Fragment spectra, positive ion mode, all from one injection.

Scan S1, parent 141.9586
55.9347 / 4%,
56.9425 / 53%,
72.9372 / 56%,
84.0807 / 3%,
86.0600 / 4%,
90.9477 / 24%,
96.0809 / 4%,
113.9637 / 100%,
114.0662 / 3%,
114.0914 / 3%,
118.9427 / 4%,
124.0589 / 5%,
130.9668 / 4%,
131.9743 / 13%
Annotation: Reads as inorganic or metal-containing ion. Estimated probability 0.80. Retention time: 44 s.

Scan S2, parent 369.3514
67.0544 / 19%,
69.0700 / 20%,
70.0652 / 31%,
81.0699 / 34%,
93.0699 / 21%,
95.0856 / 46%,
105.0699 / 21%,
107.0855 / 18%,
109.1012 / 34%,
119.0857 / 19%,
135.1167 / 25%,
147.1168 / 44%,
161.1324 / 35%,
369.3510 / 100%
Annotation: By mass alone: 161.1324 C12H17+, 147.1168 C11H15+, 135.1167 C10H15+, 119.0857 C9H11+, 109.1012 C8H13+, 107.0855 C8H11+, 105.0699 C8H9+, 95.0856 C7H11+, 93.0699 C7H9+, 81.0699 C6H9+, 70.0652 C4H8N+, 69.0700 C5H9+, 67.0544 C5H7+. No confident formula. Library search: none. Retention time: 52 s.

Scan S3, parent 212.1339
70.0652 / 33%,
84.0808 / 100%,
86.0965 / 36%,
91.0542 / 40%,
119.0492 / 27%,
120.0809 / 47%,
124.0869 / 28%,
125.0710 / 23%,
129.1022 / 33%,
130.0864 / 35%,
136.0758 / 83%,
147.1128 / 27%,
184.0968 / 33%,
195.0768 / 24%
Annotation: No confident formula. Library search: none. Retention time: 39 s.

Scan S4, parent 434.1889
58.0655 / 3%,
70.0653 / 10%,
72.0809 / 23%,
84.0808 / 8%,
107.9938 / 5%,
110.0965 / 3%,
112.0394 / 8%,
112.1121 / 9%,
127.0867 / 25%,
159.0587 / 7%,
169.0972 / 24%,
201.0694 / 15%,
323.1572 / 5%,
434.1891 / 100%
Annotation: Ion C17H32N5O4S2+, likely [M+H]+ of C17H31N5O4S2; structure open. Likely class: Carboxylic acids and derivatives. Estimated probability 0.85. Retention time: 53 s.
Peak assignments: 434.1891: C17H32N5O4S2+ precursor; 323.1572: C12H27N4O2S2+; 169.0972: C8H13N2O2+; 159.0587: C6H11N2OS+; 127.0867: C6H11N2O+; 112.1121: C7H14N+; 112.0394: C5H6NO2+; 110.0965: C7H12N+; 107.9938: C2H6NS2+; 84.0808: C5H10N+; 72.0809: C4H10N+; 70.0653: C4H8N+; 58.0655: C3H8N+

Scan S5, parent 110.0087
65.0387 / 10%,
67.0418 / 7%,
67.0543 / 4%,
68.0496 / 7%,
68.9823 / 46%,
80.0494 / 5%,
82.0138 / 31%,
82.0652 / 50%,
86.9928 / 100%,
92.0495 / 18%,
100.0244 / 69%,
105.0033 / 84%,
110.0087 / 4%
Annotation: Probably not a sample metabolite as such: magnesium adduct ion, MgC3H4NO2+. Estimated probability 0.83. Retention time: 50 s.

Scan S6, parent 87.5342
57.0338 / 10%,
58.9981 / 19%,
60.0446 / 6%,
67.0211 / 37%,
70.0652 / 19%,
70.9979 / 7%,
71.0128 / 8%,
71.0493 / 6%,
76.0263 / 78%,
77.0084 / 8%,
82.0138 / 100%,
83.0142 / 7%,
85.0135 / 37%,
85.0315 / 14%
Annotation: No confident formula. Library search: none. Retention time: 43 s.

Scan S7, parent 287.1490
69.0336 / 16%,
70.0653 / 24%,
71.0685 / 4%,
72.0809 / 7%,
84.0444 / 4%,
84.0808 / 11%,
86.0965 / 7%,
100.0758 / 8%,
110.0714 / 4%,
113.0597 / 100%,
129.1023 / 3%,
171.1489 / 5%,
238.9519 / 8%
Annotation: By mass alone: 113.0597 C6H9O2+, 100.0758 C5H10NO+, 86.0965 C5H12N+, 84.0808 C5H10N+, 72.0809 C4H10N+, 70.0653 C4H8N+, 69.0336 C4H5O+. No confident formula. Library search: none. Retention time: 42 s.

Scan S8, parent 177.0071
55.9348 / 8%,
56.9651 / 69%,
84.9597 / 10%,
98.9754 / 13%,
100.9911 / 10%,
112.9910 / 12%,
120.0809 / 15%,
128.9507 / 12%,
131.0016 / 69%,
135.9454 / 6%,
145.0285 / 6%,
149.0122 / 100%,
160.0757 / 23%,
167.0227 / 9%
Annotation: Probably not a sample metabolite as such: calcium adduct ion, CaC4H9O5+. Estimated probability 0.95. Retention time: 52 s.

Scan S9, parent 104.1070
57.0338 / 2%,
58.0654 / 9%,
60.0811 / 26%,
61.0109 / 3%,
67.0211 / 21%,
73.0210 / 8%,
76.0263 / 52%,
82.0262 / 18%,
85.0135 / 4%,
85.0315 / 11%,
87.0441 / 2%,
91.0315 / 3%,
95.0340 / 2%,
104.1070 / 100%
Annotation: Ion formula C5H14NO+; adduct and structure open. A better scan would help confirm this. Retention time: 41 s.

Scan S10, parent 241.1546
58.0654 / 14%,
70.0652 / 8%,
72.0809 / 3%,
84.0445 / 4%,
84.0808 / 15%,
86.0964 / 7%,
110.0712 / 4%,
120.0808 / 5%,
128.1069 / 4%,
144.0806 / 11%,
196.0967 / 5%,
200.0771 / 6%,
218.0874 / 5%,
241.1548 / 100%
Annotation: Tentative composition C12H21N2O3+. Estimated probability 0.89. Retention time: 42 s.
Peak assignments: 241.1548: C12H21N2O3+ precursor; 196.0967: C10H14NO3+ (loss of C2H7N); 144.0806: C10H10N+ (loss of C2H11NO3); 128.1069: C7H14NO+; 120.0808: C8H10N+; 86.0964: C5H12N+; 84.0808: C5H10N+; 84.0445: C4H6NO+; 72.0809: C4H10N+; 70.0652: C4H8N+; 58.0654: C3H8N+

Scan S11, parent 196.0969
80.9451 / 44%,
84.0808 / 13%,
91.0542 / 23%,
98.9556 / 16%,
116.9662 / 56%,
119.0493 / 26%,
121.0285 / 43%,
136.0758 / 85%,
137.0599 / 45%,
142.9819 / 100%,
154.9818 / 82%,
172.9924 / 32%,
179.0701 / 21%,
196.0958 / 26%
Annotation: Ion formula C10H14NO3+; adduct and structure open. Some main peaks are unassigned, so the spectrum may be mixed. Retention time: 56 s.

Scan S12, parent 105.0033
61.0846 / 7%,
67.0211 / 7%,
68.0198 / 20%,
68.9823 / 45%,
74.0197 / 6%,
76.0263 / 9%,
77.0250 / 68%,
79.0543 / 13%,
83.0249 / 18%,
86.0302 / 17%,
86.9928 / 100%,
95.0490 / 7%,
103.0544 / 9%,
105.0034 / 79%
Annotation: Precursor loses H2O to 86.9928, 2 H2O to 68.9823. No confident formula. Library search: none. Retention time: 45 s.

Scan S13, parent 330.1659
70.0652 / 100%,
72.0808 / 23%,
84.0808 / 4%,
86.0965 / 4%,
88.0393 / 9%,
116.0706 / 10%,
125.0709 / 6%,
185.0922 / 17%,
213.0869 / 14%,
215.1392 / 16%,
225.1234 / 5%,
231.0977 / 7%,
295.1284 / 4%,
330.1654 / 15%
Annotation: Tentatively Asp-Pro-Val, CC(C)C(NC(=O)C1CCCN1C(=O)C(N)CC(=O)O)C(=O)O or a related isomer (C14H23N3O6, [M+H]+). Likely class: Carboxylic acids and derivatives. Estimated probability 0.67. Retention time: 39 s.
Peak assignments: 330.1654: C14H24N3O6+ precursor; 231.0977: C9H15N2O5+ (loss of C5H9NO); 225.1234: C11H17N2O3+; 215.1392: C10H19N2O3+; 213.0869: C9H13N2O4+; 185.0922: C8H13N2O3+; 125.0709: C6H9N2O+; 116.0706: C5H10NO2+; 88.0393: C3H6NO2+; 86.0965: C5H12N+; 72.0808: C4H10N+; 70.0652: C4H8N+
Structure candidates for C14H23N3O6 [M+H]+, most likely first: Asp-Pro-Val, CC(C)C(NC(=O)C1CCCN1C(=O)C(N)CC(=O)O)C(=O)O 0.67; something else 0.33

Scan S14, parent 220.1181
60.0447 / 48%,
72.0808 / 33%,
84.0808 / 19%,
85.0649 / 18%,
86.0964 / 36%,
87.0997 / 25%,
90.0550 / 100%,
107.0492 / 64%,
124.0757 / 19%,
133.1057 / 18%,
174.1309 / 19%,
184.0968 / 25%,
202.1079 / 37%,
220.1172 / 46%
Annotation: [M+H]+ of C9H17NO5; best candidate, uncertain: pantothenic acid, CC(C)(CO)C(O)C(=O)NCCC(=O)O. Estimated probability 0.62. Retention time: 39 s.
Peak assignments: 220.1172: C9H18NO5+ precursor; 202.1079: C9H16NO4+ (loss of H2O); 184.0968: C9H14NO3+ (loss of 2 H2O); 124.0757: C7H10NO+ (loss of C2H8O4); 107.0492: C7H7O+; 90.0550: C3H8NO2+; 86.0964: C5H12N+; 85.0649: C5H9O+; 84.0808: C5H10N+; 72.0808: C4H10N+; 60.0447: C2H6NO+
Structure candidates for C9H17NO5 [M+H]+, most likely first: pantothenic acid, CC(C)(CO)C(O)C(=O)NCCC(=O)O 0.62; 3-[(2,4-dihydroxy-4-methylpentanoyl)amino]propanoic acid, CC(C)(O)CC(O)C(=O)NCCC(=O)O 0.06; something else 0.32

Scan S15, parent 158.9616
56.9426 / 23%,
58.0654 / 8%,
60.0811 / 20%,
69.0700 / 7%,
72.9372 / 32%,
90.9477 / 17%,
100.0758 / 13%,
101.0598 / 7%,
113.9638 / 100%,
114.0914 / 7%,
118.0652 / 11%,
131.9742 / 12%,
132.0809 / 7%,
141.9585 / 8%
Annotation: Reads as inorganic or metal-containing ion. A better scan would help confirm this. Estimated probability 0.78. Retention time: 40 s.

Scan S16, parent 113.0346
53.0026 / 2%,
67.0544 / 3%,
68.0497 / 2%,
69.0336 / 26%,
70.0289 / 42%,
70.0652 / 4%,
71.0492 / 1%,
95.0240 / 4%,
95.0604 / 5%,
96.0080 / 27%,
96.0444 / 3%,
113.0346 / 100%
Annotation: Tentatively Uracil, O=c1cc[nH]c(=O)[nH]1 or a related isomer (C4H4N2O2, [M+H]+). Likely class: Diazines. Estimated probability 0.58. Retention time: 42 s.
Peak assignments: 113.0346: C4H5N2O2+ precursor; 96.0080: C4H2NO2+ (loss of NH3); 95.0240: C4H3N2O+ (loss of H2O); 70.0289: C3H4NO+ (loss of HNCO)
Structure candidates for C4H4N2O2 [M+H]+, most likely first: Uracil, O=c1cc[nH]c(=O)[nH]1 0.44; something else 0.56

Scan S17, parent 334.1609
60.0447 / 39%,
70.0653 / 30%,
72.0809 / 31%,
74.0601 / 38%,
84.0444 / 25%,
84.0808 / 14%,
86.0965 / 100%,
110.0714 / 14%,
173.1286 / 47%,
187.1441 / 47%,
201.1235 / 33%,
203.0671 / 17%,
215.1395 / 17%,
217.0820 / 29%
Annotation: Ion C13H24N3O7+, likely [M+H]+ of C13H23N3O7; structure open. Likely class: Polypeptides. Estimated probability 0.97. Retention time: 40 s.
Peak assignments: 217.0820: C8H13N2O5+; 215.1395: C10H19N2O3+; 203.0671: C7H11N2O5+; 201.1235: C9H17N2O3+; 187.1441: C9H19N2O2+; 173.1286: C8H17N2O2+; 110.0714: C5H8N3+; 86.0965: C5H12N+; 84.0808: C5H10N+; 84.0444: C4H6NO+; 74.0601: C3H8NO+; 72.0809: C4H10N+; 70.0653: C4H8N+; 60.0447: C2H6NO+
Structure candidates for C13H23N3O7 [M+H]+, most likely first: Ser-Asp-Ile, CCC(C)C(NC(=O)C(CC(=O)O)NC(=O)C(N)CO)C(=O)O 0.18; something else 0.82

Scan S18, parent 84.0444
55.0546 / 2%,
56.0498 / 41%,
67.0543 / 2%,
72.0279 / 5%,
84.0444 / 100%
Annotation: Ion C4H6NO+, likely [M+H]+ of C4H5NO; structure open. A better scan would help confirm this. Estimated probability 0.75. Retention time: 49 s.
Peak assignments: 84.0444: C4H6NO+ precursor; 56.0498: C3H6N+ (loss of CO)

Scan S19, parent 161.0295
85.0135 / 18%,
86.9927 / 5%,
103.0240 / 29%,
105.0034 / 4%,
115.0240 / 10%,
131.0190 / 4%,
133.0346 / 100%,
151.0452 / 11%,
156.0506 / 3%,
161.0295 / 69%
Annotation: Probably not a sample metabolite as such: magnesium adduct ion, MgC4H9O5+. Estimated probability 0.59. Retention time: 51 s.

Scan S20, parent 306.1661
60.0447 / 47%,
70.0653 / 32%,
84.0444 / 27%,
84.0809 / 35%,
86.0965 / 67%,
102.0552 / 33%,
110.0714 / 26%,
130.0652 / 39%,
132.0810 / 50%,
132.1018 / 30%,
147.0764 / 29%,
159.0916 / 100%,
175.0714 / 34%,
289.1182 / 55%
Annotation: Tentatively Ser-Ser-Ile, CCC(C)C(NC(=O)C(CO)NC(=O)C(N)CO)C(=O)O or a related isomer (C12H23N3O6, [M+H]+). Likely class: Polypeptides. Estimated probability 0.51. Retention time: 53 s.
Peak assignments: 175.0714: C6H11N2O4+; 159.0916: C10H11N2+; 147.0764: C5H11N2O3+; 132.1018: C6H14NO2+; 132.0810: C9H10N+; 130.0652: C9H8N+; 110.0714: C5H8N3+; 102.0552: C4H8NO2+; 86.0965: C5H12N+; 84.0809: C5H10N+; 84.0444: C4H6NO+; 70.0653: C4H8N+; 60.0447: C2H6NO+
Structure candidates for C12H23N3O6 [M+H]+, most likely first: Ser-Ser-Ile, CCC(C)C(NC(=O)C(CO)NC(=O)C(N)CO)C(=O)O 0.12; Ser-Ser-Leu, CC(C)CC(NC(=O)C(CO)NC(=O)C(N)CO)C(=O)O 0.07; something else 0.81

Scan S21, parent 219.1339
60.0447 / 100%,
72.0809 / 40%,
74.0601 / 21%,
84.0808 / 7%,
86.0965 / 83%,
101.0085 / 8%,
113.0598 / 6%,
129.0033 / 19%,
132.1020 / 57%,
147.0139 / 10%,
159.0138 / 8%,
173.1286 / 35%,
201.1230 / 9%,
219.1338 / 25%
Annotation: Ion C9H19N2O4+, likely [M+H]+ of C9H18N2O4; structure open. Likely class: Carboxylic acids and derivatives. Estimated probability 0.97. Retention time: 44 s.
Peak assignments: 219.1338: C9H19N2O4+ precursor; 201.1230: C9H17N2O3+ (loss of H2O); 173.1286: C8H17N2O2+ (loss of CH2O2); 132.1020: C6H14NO2+ (loss of C3H5NO2); 113.0598: C6H9O2+; 86.0965: C5H12N+; 84.0808: C5H10N+; 74.0601: C3H8NO+; 72.0809: C4H10N+; 60.0447: C2H6NO+
Structure candidates for C9H18N2O4 [M+H]+, most likely first: Serylleucine, CC(C)CC(NC(=O)C(N)CO)C(=O)O 0.30; Ser-Ile, CCC(C)C(NC(=O)C(N)CO)C(=O)O 0.13; something else 0.57

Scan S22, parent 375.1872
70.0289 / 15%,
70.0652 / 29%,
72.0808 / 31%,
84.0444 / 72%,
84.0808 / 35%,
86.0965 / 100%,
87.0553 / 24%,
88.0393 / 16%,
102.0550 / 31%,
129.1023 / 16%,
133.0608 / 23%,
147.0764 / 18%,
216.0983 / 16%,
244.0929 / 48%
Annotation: Tentatively Asn-Glu-Ile, CCC(C)C(NC(=O)C(CCC(=O)O)NC(=O)C(N)CC(N)=O)C(=O)O or a related isomer (C15H26N4O7, [M+H]+). Estimated probability 0.51. Retention time: 53 s.
Peak assignments: 244.0929: C9H14N3O5+; 216.0983: C8H14N3O4+; 147.0764: C5H11N2O3+; 133.0608: C4H9N2O3+; 129.1023: C6H13N2O+; 102.0550: C4H8NO2+; 88.0393: C3H6NO2+; 87.0553: C3H7N2O+; 86.0965: C5H12N+; 84.0808: C5H10N+; 84.0444: C4H6NO+; 72.0808: C4H10N+; 70.0652: C4H8N+; 70.0289: C3H4NO+

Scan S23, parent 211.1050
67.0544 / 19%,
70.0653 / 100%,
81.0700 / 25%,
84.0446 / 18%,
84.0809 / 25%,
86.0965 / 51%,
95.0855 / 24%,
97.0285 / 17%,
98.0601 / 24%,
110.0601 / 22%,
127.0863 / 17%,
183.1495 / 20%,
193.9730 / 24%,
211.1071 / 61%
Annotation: Tentative composition C8H16N2NaO3+. Estimated probability 0.51. Retention time: 48 s.
Peak assignments: 211.1071: C8H16N2NaO3+ precursor; 127.0863: C6H11N2O+ (loss of C2H5NaO2); 110.0601: C6H8NO+; 98.0601: C5H8NO+; 97.0285: C5H5O2+; 95.0855: C7H11+; 86.0965: C5H12N+; 84.0809: C5H10N+; 84.0446: C4H6NO+; 81.0700: C6H9+; 70.0653: C4H8N+; 67.0544: C5H7+

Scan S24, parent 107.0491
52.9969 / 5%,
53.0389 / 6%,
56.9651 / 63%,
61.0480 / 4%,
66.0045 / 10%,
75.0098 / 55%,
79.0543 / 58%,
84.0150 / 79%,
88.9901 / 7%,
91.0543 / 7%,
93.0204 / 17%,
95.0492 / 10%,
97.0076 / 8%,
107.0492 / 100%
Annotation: Ion formula C7H7O+; adduct and structure open. Possibly formed in the source. Some main peaks are unassigned, so the spectrum may be mixed. Retention time: 50 s.

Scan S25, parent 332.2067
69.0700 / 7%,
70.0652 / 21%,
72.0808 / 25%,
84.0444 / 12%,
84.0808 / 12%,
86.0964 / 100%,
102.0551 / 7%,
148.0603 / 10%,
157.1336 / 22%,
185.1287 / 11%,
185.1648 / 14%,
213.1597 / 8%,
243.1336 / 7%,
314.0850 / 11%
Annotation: Ion C16H30NO6+, likely [M+H]+ of C16H29NO6; structure open. Estimated probability 0.79. Retention time: 46 s.
Peak assignments: 148.0603: C5H10NO4+; 102.0551: C4H8NO2+; 86.0964: C5H12N+; 84.0808: C5H10N+; 84.0444: C4H6NO+; 72.0808: C4H10N+; 70.0652: C4H8N+; 69.0700: C5H9+
Structure candidates for C16H29NO6 [M+H]+, most likely first: 3-hydroxyundecanoyl glutamic acid, CCCCCCCCC(O)CC(=O)NC(CCC(=O)O)C(=O)O (in silico) 0.16; something else 0.84

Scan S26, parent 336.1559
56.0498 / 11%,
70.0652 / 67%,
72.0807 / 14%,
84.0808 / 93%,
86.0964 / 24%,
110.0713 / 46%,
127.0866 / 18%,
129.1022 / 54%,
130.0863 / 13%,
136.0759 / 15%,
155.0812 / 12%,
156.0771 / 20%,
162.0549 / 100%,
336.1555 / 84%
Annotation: Tentative composition C16H22N3O5+. This spectrum alone may not be enough to confirm it. Estimated probability 0.56. Retention time: 50 s.
Peak assignments: 336.1555: C16H22N3O5+ precursor; 162.0549: C9H8NO2+; 156.0771: C6H10N3O2+; 155.0812: C7H11N2O2+; 136.0759: C8H10NO+; 130.0863: C6H12NO2+; 129.1022: C6H13N2O+; 127.0866: C6H11N2O+; 110.0713: C5H8N3+; 86.0964: C5H12N+; 84.0808: C5H10N+; 72.0807: C4H10N+; 70.0652: C4H8N+; 56.0498: C3H6N+

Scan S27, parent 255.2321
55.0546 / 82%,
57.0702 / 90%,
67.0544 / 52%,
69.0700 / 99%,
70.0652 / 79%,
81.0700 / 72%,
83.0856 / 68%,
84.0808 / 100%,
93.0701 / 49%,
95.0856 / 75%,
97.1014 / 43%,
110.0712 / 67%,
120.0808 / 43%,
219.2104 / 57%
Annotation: Precursor loses 2 H2O to 219.2104. By mass alone: 97.1014 C7H13+, 95.0856 C7H11+, 83.0856 C6H11+, 81.0700 C6H9+, 69.0700 C5H9+, 67.0544 C5H7+, 57.0702 C4H9+, 55.0546 C4H7+. No confident formula. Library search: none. Retention time: 47 s.

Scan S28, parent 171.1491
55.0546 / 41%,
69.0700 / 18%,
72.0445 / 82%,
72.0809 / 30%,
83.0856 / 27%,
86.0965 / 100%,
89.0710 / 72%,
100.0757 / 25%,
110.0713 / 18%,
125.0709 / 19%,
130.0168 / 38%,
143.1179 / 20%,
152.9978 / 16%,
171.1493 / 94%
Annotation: Ion C9H19N2O+, likely [M+H]+ of C9H18N2O; structure open. Estimated probability 0.85. Retention time: 44 s.
Peak assignments: 171.1493: C9H19N2O+ precursor; 143.1179: C7H15N2O+ (loss of C2H4); 100.0757: C5H10NO+ (loss of C4H9N); 89.0710: C3H9N2O+ (loss of C6H10); 86.0965: C5H12N+ (loss of C4H7NO); 83.0856: C6H11+ (loss of C3H8N2O); 72.0809: C4H10N+ (loss of C5H9NO); 72.0445: C3H6NO+ (loss of C6H13N); 69.0700: C5H9+; 55.0546: C4H7+
Structure candidates for C9H18N2O [M+H]+, most likely first: 3-Cyclohexyl-1,1-dimethylurea, CN(C)C(=O)NC1CCCCC1 0.14; [(E)-hex-2-enyl] N,N-dimethylcarbamimidate, CCCC=CCOC(=N)N(C)C 0.04; something else 0.82

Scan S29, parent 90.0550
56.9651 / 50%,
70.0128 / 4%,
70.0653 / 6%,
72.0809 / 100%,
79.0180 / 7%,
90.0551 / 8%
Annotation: Ion formula C3H8NO2+; adduct and structure open. Possibly formed in the source. Some main peaks are unassigned, so the spectrum may be mixed. Retention time: 55 s.

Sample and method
Species: Mus musculus
MS platform: Q Exactive
Study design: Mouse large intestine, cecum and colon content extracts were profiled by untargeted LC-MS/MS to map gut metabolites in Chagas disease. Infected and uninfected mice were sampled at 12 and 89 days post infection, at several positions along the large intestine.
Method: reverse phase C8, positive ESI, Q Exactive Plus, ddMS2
Material: colon contents
Time: 12 days post infection
Treatment: uninfected control
Dataset: Mice GIMap Large-Intestine Positive
